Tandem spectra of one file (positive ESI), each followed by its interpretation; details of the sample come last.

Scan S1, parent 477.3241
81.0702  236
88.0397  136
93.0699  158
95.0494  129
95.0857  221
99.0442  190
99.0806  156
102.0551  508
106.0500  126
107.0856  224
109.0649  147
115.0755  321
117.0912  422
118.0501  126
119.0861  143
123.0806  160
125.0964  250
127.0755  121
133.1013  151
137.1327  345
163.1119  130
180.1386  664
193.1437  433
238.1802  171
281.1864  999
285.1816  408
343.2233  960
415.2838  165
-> Fragments with one fitting formula: 163.1119 C11H15O+, 137.1327 C10H17+, 133.1013 C10H13+, 127.0755 C7H11O2+, 125.0964 C8H13O+, 123.0806 C8H11O+, 119.0861 C9H11+, 118.0501 C4H8NO3+, 117.0912 C6H13O2+, 115.0755 C6H11O2+, 109.0649 C7H9O+, 107.0856 C8H11+, 106.0500 C3H8NO3+, 102.0551 C4H8NO2+, 99.0806 C6H11O+, 99.0442 C5H7O2+, 95.0857 C7H11+, 95.0494 C6H7O+, 93.0699 C7H9+, 88.0397 C3H6NO2+, 81.0702 C6H9+. Elutes at 4.1 min.

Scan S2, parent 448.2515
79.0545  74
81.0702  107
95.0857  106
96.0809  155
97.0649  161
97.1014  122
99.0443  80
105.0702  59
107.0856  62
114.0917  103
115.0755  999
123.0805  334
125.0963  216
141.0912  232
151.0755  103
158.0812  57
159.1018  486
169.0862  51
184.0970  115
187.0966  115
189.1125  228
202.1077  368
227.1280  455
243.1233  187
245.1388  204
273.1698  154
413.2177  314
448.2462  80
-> Fragments with one fitting formula: 159.1018 C8H15O3+, 158.0812 C7H12NO3+, 141.0912 C8H13O2+, 125.0963 C8H13O+, 123.0805 C8H11O+, 115.0755 C6H11O2+, 114.0917 C6H12NO+, 107.0856 C8H11+, 105.0702 C8H9+, 99.0443 C5H7O2+, 97.1014 C7H13+, 97.0649 C6H9O+, 96.0809 C6H10N+, 95.0857 C7H11+, 81.0702 C6H9+, 79.0545 C6H7+. Elutes at 4.1 min.

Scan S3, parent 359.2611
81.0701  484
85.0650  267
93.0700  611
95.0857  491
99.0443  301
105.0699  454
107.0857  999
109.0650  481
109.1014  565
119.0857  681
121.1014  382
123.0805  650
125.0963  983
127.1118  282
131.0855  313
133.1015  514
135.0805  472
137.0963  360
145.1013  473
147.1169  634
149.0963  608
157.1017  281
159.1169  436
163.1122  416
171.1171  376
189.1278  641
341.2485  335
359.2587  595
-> Fragments with one fitting formula: 159.1169 C12H15+, 157.1017 C12H13+, 149.0963 C10H13O+, 147.1169 C11H15+, 145.1013 C11H13+, 137.0963 C9H13O+, 135.0805 C9H11O+, 133.1015 C10H13+, 131.0855 C10H11+, 127.1118 C8H15O+, 125.0963 C8H13O+, 123.0805 C8H11O+, 121.1014 C9H13+, 119.0857 C9H11+, 109.1014 C8H13+, 109.0650 C7H9O+, 107.0857 C8H11+, 105.0699 C8H9+, 99.0443 C5H7O2+, 95.0857 C7H11+, 93.0700 C7H9+, 85.0650 C5H9O+, 81.0701 C6H9+. Formula candidates: C20H39O3S+, score 0.38. Elutes at 4.1 min.

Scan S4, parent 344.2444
81.0702  123 C6H9+
93.0700  135 C7H9+
95.0857  201 C7H11+
99.0441  473 C5H7O2+
99.0806  124 C6H11O+
107.0856  121 C8H11+
109.0650  208 C7H9O+
119.0858  104 C9H11+
121.1015  109 C9H13+
123.0806  102 C8H11O+
127.1121  182 C8H15O+
137.0960  110 C9H13O+
145.1013  124 C11H13+
146.0812  266
151.1120  136 C10H15O+
155.1066  165 C9H15O2+
163.1124  126 C11H15O+
175.1123  121 C12H15O+
181.1227  127 C11H17O2+
182.1539  166 C11H20NO+
187.1115  143 C13H15O+
193.1218  104
205.1226  999
223.1332  776
273.1845  135 C18H25O2+
291.1951  582 C18H27O3+
309.2063  605 C18H29O4+
326.2336  598 C18H32NO4+
-> Tentative composition C18H34NO5+. Elutes at 4.1 min.

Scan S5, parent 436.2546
83.0494  57 C5H7O+
83.0857  26
101.0599  327 C5H9O2+
111.0442  687 C6H7O2+
125.0965  29
129.0547  891 C6H9O3+
147.0654  287 C6H11O4+
183.1018  194 C10H15O3+
201.1123  999 C10H17O4+
213.1123  37
227.1279  36
245.1385  25
311.1486  41
329.1605  117
401.2169  102 C20H33O8+
-> Likely (AA-BD)2 linear, O=C(O)CCCCC(=O)OCCCCOC(=O)CCCCC(=O)OCCCCO (C20H34O9, [M+NH4]+). Class: Hydroxy acids and derivatives. Elutes at 4.1 min.
Ranked candidates for C20H34O9 [M+NH4]+: 0.82 (AA-BD)2 linear, O=C(O)CCCCC(=O)OCCCCOC(=O)CCCCC(=O)OCCCCO; 0.18 not listed

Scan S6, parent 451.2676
83.0495  11 C5H7O+
93.0699  14 C7H9+
95.0857  12 C7H11+
99.0442  24 C5H7O2+
107.0858  23 C8H11+
109.0650  15 C7H9O+
123.0803  11 C8H11O+
125.0962  30 C8H13O+
135.0805  13 C9H11O+
137.0601  14 C8H9O2+
143.1070  15 C8H15O2+
165.0907  13 C10H13O2+
167.0683  29 C7H12NaO3+
191.1060  10 C12H15O2+
195.1000  14 C9H16NaO3+
233.1155  11 C12H18NaO3+
249.1462  11 C13H22NaO3+
251.1257  206 C12H20NaO4+
265.1423  13 C13H22NaO4+
291.1570  82 C15H24NaO4+
293.1360  32 C14H22NaO5+
309.1676  234 C15H26NaO5+
335.1833  61 C17H28NaO5+
349.1980  11 C18H30NaO5+
393.2255  44 C20H34NaO6+
415.2487  11
433.2574  106 C23H38NaO6+
451.2683  999 C23H40NaO7+ (precursor)
-> Tentative composition C23H40NaO7+. The call may need more than this one scan. Elutes at 4.1 min.

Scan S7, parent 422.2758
79.0546  326 C6H7+
81.0702  363 C6H9+
83.0491  223 C5H7O+
83.0858  325 C6H11+
93.0700  324 C7H9+
95.0492  238 C6H7O+
95.0853  257 C7H11+
97.0651  167 C6H9O+
97.1014  633 C7H13+
99.0442  792 C5H7O2+
99.0803  207 C6H11O+
107.0854  448 C8H11+
109.0649  258 C7H9O+
111.0804  211 C7H11O+
119.0856  215 C9H11+
123.0805  234 C8H11O+
125.0962  999 C8H13O+
135.0806  189 C9H11O+
149.0965  299 C10H13O+
171.1015  160 C9H15O3+
189.1123  634 C9H17O4+
217.1441  527 C11H21O4+
227.1279  386 C12H19O4+
245.1379  448 C12H21O5+
364.2185  465
369.2271  300 C20H33O6+
387.2384  655 C20H35O7+
404.2490  412
-> Likely formula C20H36O8 ([M+NH4]+, ion C20H40NO8+). A better scan would help confirm this. Elutes at 4.1 min.

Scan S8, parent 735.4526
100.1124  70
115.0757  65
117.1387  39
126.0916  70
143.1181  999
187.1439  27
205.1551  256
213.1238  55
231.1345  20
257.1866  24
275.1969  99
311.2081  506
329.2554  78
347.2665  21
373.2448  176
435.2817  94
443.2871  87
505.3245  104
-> Fragments with one fitting formula: 143.1181 C7H15N2O+, 126.0916 C7H12NO+, 115.0757 C6H11O2+, 100.1124 C6H14N+. Elutes at 4.2 min.

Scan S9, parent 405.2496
79.0545  136 C6H7+
81.0702  136 C6H9+
83.0492  47 C5H7O+
83.0858  186 C6H11+
93.0701  56 C7H9+
95.0494  44 C6H7O+
95.0856  51 C7H11+
97.0648  45 C6H9O+
97.1013  792 C7H13+
107.0856  257 C8H11+
109.0651  66 C7H9O+
109.1016  49 C8H13+
119.0859  47 C9H11+
123.0807  48 C8H11O+
125.0963  999 C8H13O+
135.0806  105 C9H11O+
137.0599  72 C8H9O2+
143.1069  131 C8H15O2+
147.0440  53 C9H7O2+
149.0964  47 C10H13O+
153.0911  135 C9H13O2+
171.1019  161 C9H15O3+
189.1123  759 C9H17O4+
217.1436  292 C11H21O4+
227.1279  322 C12H19O4+
245.1383  328 C12H21O5+
369.2285  246 C20H33O6+
387.2389  638 C20H35O7+
-> Tentative composition C20H37O8+. Elutes at 4.2 min.

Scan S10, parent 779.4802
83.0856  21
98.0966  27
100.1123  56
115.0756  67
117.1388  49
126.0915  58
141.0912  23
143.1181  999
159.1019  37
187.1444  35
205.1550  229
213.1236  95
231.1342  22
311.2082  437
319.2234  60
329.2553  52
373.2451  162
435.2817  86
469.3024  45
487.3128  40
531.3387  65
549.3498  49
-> Fragments with one fitting formula: 143.1181 C7H15N2O+, 126.0915 C7H12NO+, 115.0756 C6H11O2+, 100.1123 C6H14N+. Elutes at 4.2 min.

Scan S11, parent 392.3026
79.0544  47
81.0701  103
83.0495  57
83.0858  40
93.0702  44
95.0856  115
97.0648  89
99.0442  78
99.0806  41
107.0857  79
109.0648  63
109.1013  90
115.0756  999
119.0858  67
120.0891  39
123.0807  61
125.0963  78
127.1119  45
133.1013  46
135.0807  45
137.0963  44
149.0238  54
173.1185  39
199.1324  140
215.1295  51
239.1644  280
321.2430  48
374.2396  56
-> Fragments with one fitting formula: 125.0963 C8H13O+, 123.0807 C8H11O+, 119.0858 C9H11+, 115.0756 C6H11O2+, 109.1013 C8H13+, 109.0648 C7H9O+, 107.0857 C8H11+, 99.0442 C5H7O2+, 97.0648 C6H9O+, 95.0856 C7H11+, 83.0495 C5H7O+, 81.0701 C6H9+. Formula candidates: C20H42NO6+, score 0.10. Elutes at 4.2 min.

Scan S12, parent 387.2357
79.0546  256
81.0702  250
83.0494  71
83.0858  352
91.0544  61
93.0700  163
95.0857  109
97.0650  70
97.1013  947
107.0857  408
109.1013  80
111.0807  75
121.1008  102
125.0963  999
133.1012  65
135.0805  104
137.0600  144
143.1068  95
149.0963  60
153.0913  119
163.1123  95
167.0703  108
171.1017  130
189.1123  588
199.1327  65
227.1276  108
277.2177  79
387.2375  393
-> Fragments with one fitting formula: 171.1017 C9H15O3+, 163.1123 C11H15O+, 149.0963 C10H13O+, 143.1068 C8H15O2+, 137.0600 C8H9O2+, 135.0805 C9H11O+, 133.1012 C10H13+, 125.0963 C8H13O+, 121.1008 C9H13+, 111.0807 C7H11O+, 109.1013 C8H13+, 107.0857 C8H11+, 97.1013 C7H13+, 97.0650 C6H9O+, 95.0857 C7H11+, 93.0700 C7H9+, 91.0544 C7H7+, 83.0858 C6H11+, 83.0494 C5H7O+, 81.0702 C6H9+, 79.0546 C6H7+. Formula candidates: C18H36NaO7+, score 0.17. Elutes at 4.2 min.

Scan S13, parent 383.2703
79.0544  173 C6H7+
81.0701  269 C6H9+
91.0541  132 C7H7+
93.0699  180 C7H9+
95.0493  169 C6H7O+
95.0854  214 C7H11+
99.0441  177 C5H7O2+
107.0858  218 C8H11+
109.0652  139 C7H9O+
109.1010  175 C8H13+
111.0805  185 C7H11O+
119.0856  152 C9H11+
121.1010  172 C9H13+
123.0803  159 C8H11O+
125.0962  191 C8H13O+
139.0752  144 C8H11O2+
149.0961  144 C10H13O+
153.0912  167 C9H13O2+
163.1120  136 C11H15O+
192.1384  153 C12H18NO+
234.0679  190
249.0911  185
265.0854  213
277.0862  598
293.0808  274
305.0808  999
321.0760  231
323.0915  236
-> Tentative composition C24H35N2O2+. A better scan would help confirm this. Elutes at 4.2 min.

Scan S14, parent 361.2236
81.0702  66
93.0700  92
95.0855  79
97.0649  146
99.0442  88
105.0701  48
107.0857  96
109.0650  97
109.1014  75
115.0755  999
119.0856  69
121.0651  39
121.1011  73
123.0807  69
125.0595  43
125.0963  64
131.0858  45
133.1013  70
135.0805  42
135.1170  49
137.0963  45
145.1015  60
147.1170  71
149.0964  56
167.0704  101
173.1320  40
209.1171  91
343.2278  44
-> Fragments with one fitting formula: 149.0964 C10H13O+, 147.1170 C11H15+, 145.1015 C11H13+, 133.1013 C10H13+, 125.0963 C8H13O+, 123.0807 C8H11O+, 121.1011 C9H13+, 119.0856 C9H11+, 115.0755 C6H11O2+, 109.1014 C8H13+, 109.0650 C7H9O+, 107.0857 C8H11+, 99.0442 C5H7O2+, 97.0649 C6H9O+, 95.0855 C7H11+, 93.0700 C7H9+, 81.0702 C6H9+. Formula candidates: C18H33O7+, score 0.22. Elutes at 4.2 min.

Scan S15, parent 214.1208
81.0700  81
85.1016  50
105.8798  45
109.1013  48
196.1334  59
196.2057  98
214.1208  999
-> Tentative composition C12H17NNaO+. This ion alone may not settle the call. Elutes at 4.2 min.

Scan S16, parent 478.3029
79.0545  148 C6H7+
81.0702  181 C6H9+
83.0494  999 C5H7O+
85.0651  160 C5H9O+
93.0700  163 C7H9+
95.0494  142 C6H7O+
95.0856  161 C7H11+
97.0649  104 C6H9O+
97.1015  108 C7H13+
99.0441  232 C5H7O2+
101.0598  578 C5H9O2+
105.0700  94 C8H9+
107.0859  223 C8H11+
109.0648  290 C7H9O+
121.1014  105 C9H13+
123.0806  106 C8H11O+
125.0958  249 C8H13O+
127.0754  100 C7H11O2+
127.1120  92 C8H15O+
131.0858  103 C10H11+
133.1015  110 C10H13+
149.0962  120 C10H13O+
163.1121  158 C11H15O+
181.1228  122 C11H17O2+
191.1069  147 C12H15O2+
227.1280  116 C12H19O4+
443.2667  365
460.2720  255
-> Tentative composition C23H44NO9+. Elutes at 4.3 min.

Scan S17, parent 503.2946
81.0702  107 C6H9+
83.0494  53 C5H7O+
88.0395  118 C3H6NO2+
93.0701  55 C7H9+
95.0493  58 C6H7O+
95.0855  67 C7H11+
97.0649  51 C6H9O+
99.0444  88 C5H7O2+
101.0599  87 C5H9O2+
106.0501  66 C3H8NO3+
107.0855  93 C8H11+
109.0648  62 C7H9O+
111.0441  84 C6H7O2+
115.0754  76 C6H11O2+
118.0500  263 C4H8NO3+
119.0855  54 C9H11+
125.0963  66 C8H13O+
129.0547  121 C6H9O3+
133.1011  55 C10H13+
137.1327  212 C10H17+
145.0497  57 C6H9O4+
147.0653  108 C6H11O4+
180.1385  361 C11H18NO+
242.1748  136 C13H24NO3+
267.1717  57 C14H23N2O3+
285.1821  335 C14H25N2O4+
295.2022  177 C16H27N2O3+
503.2986  999 C24H43N2O9+ (precursor)
-> Tentative composition C24H43N2O9+. A better scan would help confirm this. Elutes at 4.3 min.

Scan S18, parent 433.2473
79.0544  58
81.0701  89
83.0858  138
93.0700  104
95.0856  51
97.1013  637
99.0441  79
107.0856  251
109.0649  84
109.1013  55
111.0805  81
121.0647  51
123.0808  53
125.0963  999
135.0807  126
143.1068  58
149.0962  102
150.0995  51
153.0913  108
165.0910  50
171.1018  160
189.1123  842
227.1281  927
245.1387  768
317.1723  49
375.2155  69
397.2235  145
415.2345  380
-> Fragments with one fitting formula: 171.1018 C9H15O3+, 149.0962 C10H13O+, 143.1068 C8H15O2+, 135.0807 C9H11O+, 125.0963 C8H13O+, 123.0808 C8H11O+, 121.0647 C8H9O+, 111.0805 C7H11O+, 109.1013 C8H13+, 109.0649 C7H9O+, 107.0856 C8H11+, 99.0441 C5H7O2+, 97.1013 C7H13+, 95.0856 C7H11+, 93.0700 C7H9+, 83.0858 C6H11+, 81.0701 C6H9+, 79.0544 C6H7+. Elutes at 4.3 min.

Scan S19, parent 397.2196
79.0545  150 C6H7+
81.0701  166 C6H9+
83.0493  41 C5H7O+
83.0858  235 C6H11+
91.0544  30
93.0701  105 C7H9+
95.0857  39
97.1013  827 C7H13+
107.0857  301 C8H11+
109.0652  33
109.1013  110 C8H13+
111.0805  50 C7H11O+
117.0701  50 C9H9+
121.1013  32
123.0806  42 C8H11O+
125.0963  999 C8H13O+
135.0805  124 C9H11O+
143.1065  53 C8H15O2+
147.1175  31
149.0965  59 C10H13O+
153.0911  150 C9H13O2+
171.1019  183 C9H15O3+
189.1124  784 C9H17O4+
209.1172  35
227.1280  361 C12H19O4+
245.1387  254 C12H21O5+
379.2102  35
397.2207  796 C19H34NaO7+ (precursor)
-> Tentative composition C19H34NaO7+. This ion alone may not settle the call. Elutes at 4.3 min.

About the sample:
Study organism: Homo sapiens
Acquired on: Q Exactive
Extract: ethanol
Material: surface swab
Setting: house
Study: Homechem LCMS data
Tags: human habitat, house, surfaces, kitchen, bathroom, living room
